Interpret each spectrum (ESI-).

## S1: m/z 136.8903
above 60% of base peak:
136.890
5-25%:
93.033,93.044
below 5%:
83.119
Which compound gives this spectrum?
Likely inorganic or metal-containing ion. A better scan would help confirm this. (p = 0.78) The spectrum may be mixed. Observed at 1.8 min. Energy setting: 21.5.

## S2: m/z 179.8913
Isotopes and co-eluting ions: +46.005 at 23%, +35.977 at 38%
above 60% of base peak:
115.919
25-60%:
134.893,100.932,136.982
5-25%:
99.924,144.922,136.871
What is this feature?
Likely inorganic or metal-containing ion. (p = 0.80). Observed at 1.8 min. Energy setting: 21.5.

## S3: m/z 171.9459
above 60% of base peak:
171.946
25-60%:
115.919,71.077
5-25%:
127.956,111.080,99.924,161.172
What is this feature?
Likely inorganic or metal-containing ion. (p = 0.80). Observed at 1.8 min. Energy setting: 21.5.

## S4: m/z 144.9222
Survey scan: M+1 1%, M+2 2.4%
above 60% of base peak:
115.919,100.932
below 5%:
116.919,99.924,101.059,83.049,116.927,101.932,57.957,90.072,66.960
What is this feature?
Likely inorganic or metal-containing ion. (p = 0.80). Observed at 1.8 min. Energy setting: 21.5.

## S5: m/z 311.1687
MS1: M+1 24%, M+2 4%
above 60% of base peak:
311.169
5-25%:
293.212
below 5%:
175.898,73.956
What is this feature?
Best ion formula, uncertain: C17H27O3S-. A better scan would help confirm this. Observed at 1.8 min. Energy setting: 21.5.

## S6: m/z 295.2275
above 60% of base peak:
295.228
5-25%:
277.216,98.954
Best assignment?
Best ion formula, uncertain: C18H31O3-. The spectrum may be mixed. Observed at 1.8 min. Energy setting: 21.5.

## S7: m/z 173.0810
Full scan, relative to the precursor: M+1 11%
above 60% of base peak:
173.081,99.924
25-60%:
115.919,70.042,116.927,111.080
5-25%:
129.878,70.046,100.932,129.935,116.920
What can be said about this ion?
Likely inorganic or metal-containing ion. A better scan would help confirm this. (p = 0.78). Observed at 1.8 min. Energy setting: 21.5.

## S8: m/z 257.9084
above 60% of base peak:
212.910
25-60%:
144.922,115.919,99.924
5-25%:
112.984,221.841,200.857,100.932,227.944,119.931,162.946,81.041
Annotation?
Likely inorganic or metal-containing ion. (p = 0.80). Observed at 1.8 min. Energy setting: 21.5.

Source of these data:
Species: Solanum lycopersicum
Acquired on: Thermo Q Exactive Plus Orbitrap
Study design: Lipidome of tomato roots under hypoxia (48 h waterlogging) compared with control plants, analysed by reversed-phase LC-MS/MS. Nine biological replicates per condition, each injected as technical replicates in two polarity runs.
Strain: Moneymaker
Method: C30 reversed phase, negative mode
Material: roots
Treatment: control (no waterlogging)
Extract: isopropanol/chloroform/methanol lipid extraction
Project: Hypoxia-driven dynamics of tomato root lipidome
